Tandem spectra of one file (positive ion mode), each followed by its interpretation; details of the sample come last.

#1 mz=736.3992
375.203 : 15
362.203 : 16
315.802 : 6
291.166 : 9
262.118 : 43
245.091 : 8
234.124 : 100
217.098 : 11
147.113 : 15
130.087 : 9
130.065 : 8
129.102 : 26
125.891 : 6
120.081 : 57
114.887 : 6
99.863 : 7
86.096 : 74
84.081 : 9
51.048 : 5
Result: Ion formula probably C33H54N9O10+. Class: Polypeptides. It comes off at 138 s.
Peaks: 84.081 C5H10N+; 86.096 C5H12N+; 120.081 C8H10N+; 129.102 C6H13N2O+; 130.065 C9H8N+; 130.087 C6H12NO2+; 147.113 C6H15N2O2+; 217.098 C12H13N2O2+; 234.124 C12H16N3O2+; 245.091 C13H13N2O3+; 262.118 C13H16N3O3+; 291.166 C11H23N4O5+; 362.203 C14H28N5O6+

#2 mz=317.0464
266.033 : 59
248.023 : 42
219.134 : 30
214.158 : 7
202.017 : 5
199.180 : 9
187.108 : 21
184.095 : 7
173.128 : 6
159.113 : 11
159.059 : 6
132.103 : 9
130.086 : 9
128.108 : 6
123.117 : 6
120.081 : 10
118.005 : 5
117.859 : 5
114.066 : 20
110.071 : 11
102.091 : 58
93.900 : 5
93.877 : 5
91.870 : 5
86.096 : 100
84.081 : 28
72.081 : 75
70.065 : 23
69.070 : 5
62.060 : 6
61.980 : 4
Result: Low-mass fragments fit 110.071 C5H8N3+, 86.096 C5H12N+, 84.081 C5H10N+, 72.081 C4H10N+, 70.065 C4H8N+, 69.070 C5H9+, 62.060 C2H8NO+. Possible markers: 86.096 (leucine or isoleucine immonium), 84.081 (lysine or pipecolate immonium), 70.065 (proline immonium). Formula: undetermined. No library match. It comes off at 139 s.

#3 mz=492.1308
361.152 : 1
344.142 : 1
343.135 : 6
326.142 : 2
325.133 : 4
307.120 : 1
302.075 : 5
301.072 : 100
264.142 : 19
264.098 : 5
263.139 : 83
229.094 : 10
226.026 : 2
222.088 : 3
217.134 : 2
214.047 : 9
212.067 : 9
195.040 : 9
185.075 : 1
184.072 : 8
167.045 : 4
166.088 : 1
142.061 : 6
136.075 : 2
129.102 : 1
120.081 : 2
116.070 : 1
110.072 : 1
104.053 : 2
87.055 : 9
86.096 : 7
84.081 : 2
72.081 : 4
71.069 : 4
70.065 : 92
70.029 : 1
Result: Low-mass fragments fit 87.055 C3H7N2O+, 86.096 C5H12N+, 70.065 C4H8N+. Possible markers: 70.065 (proline immonium). Formula: undetermined. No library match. It comes off at 139 s.
